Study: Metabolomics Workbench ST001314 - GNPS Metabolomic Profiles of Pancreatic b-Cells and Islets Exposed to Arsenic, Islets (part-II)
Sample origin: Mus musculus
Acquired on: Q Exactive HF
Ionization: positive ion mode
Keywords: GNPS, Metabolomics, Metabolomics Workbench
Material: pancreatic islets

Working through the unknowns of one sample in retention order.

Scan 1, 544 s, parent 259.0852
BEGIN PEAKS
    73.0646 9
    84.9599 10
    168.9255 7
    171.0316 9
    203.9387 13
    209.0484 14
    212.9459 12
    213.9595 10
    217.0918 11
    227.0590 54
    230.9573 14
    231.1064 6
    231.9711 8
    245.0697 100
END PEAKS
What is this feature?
Reads as metal adduct ion. Estimated probability 0.89.

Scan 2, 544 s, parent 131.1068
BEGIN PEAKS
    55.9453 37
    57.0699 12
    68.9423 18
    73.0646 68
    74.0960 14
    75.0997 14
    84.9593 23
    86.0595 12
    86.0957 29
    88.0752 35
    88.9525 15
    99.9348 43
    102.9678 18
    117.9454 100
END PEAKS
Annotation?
No formula scored well. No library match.

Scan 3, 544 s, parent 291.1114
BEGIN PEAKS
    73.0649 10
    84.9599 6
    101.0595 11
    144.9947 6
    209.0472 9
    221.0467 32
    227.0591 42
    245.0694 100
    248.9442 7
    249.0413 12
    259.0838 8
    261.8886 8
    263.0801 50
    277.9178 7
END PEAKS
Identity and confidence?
Reads as metal adduct ion. Estimated probability 0.51.
